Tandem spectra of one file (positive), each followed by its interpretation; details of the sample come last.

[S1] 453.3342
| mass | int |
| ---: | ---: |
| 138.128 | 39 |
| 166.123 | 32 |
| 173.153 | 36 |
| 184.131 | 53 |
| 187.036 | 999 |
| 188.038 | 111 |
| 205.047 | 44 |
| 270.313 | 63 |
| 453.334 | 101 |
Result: Ion formula probably C28H46NaO3+. Eluted at 609 s.
Possible structures for C28H46O3 [M+Na]+ (probability): Cc1c(O)cc2c(c1C=O)OC(C)(CCCC(C)CCCC(C)CCCC(C)C)CC2, p=11%; Cc1cc(O)c(C=O)c2c1OC(C)(CCCC(C)CCCC(C)CCCC(C)C)CC2, p=10%; CC(=O)c1c(O)ccc2c1OC(C)(CCCC(C)CCCC(C)CCCC(C)C)CC2, p=6%; CC(=O)c1cc2c(cc1O)OC(C)(CCCC(C)CCCC(C)CCCC(C)C)CC2, p=4%; not listed, p=69%

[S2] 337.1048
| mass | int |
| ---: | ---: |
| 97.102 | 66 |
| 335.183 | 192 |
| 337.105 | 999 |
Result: Ion formula probably C18H18NaO5+. A better scan would help confirm this. Eluted at 621 s.

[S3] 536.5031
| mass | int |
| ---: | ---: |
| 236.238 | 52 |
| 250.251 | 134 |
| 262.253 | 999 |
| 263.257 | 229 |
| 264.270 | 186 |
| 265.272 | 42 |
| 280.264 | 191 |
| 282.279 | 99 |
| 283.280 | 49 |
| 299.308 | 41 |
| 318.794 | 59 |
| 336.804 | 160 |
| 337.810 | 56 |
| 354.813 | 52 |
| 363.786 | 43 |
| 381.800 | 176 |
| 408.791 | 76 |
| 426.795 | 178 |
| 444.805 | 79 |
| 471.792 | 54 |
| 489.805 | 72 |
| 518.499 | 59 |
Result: Likely formula C34H65NO3 ([M+H]+, ion C34H66NO3+). A better scan would help confirm this. Eluted at 622 s.

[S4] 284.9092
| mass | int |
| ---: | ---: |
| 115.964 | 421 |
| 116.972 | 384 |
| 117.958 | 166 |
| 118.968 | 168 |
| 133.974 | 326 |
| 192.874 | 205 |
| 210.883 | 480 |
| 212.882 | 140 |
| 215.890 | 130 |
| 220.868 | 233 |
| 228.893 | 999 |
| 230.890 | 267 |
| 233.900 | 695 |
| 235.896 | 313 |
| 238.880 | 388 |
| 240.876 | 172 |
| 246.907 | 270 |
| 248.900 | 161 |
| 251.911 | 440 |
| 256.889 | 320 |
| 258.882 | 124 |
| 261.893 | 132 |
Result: Reads as inorganic or metal-containing ion. Eluted at 613 s.

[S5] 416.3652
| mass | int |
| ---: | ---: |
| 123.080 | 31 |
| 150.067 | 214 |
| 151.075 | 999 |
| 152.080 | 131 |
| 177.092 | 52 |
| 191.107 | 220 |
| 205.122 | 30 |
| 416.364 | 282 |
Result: Ranked ion formulas (unconfirmed): C24H51NO2P+ (71% of fragment height). Eluted at 622 s.

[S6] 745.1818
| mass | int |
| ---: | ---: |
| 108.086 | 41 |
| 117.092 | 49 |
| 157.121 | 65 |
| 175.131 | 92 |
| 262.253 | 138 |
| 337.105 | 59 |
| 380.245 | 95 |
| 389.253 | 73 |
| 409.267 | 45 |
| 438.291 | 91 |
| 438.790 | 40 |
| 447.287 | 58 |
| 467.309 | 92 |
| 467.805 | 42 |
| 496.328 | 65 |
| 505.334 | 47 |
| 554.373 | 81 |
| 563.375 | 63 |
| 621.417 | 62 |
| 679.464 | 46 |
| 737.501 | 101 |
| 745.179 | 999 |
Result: Low-mass fragments fit 117.092 C6H13O2+. Eluted at 599 s.

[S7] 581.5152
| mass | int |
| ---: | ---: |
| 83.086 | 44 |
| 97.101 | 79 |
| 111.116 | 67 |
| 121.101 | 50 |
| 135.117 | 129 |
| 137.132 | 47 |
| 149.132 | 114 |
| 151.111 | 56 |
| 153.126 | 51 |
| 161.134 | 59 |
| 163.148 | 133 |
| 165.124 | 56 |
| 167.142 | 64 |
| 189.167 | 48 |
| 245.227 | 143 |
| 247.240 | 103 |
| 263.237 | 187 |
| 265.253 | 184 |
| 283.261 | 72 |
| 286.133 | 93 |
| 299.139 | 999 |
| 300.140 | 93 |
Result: The ion is C36H69O5+. A better scan would help confirm this. Some main peaks are unassigned, so the spectrum may be mixed. Eluted at 610 s.

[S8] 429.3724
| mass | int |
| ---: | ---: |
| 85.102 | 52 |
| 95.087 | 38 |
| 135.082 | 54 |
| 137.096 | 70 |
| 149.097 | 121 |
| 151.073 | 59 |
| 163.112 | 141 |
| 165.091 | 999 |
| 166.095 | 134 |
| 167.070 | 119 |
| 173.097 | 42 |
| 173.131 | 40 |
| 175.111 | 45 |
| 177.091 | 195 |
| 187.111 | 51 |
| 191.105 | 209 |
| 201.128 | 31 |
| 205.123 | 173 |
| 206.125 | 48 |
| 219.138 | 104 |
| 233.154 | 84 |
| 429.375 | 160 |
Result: Main product ions: 205.123 C13H17O2+, 177.091 C11H13O2+, 165.091 C10H13O2+, 163.112 C11H15O+. Ion formula probably C29H49O2+. Eluted at 604 s.
Possible structures (probability): Cc1c(C)c2c(c(C)c1O)C=CC(C)(CCCC(C)CCCC(C)CCCC(C)C)O2 as [M+H]+, p=30%; Tocopherylquinone, CC1=C(C)C(=O)C(CCC(C)(O)CCCC(C)CCCC(C)CCCC(C)C)=C(C)C1=O as [M+H-H2O]+, p=7%; not listed, p=63%

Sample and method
Organism or sample type: Homo sapiens
MS platform: maXis
Preparation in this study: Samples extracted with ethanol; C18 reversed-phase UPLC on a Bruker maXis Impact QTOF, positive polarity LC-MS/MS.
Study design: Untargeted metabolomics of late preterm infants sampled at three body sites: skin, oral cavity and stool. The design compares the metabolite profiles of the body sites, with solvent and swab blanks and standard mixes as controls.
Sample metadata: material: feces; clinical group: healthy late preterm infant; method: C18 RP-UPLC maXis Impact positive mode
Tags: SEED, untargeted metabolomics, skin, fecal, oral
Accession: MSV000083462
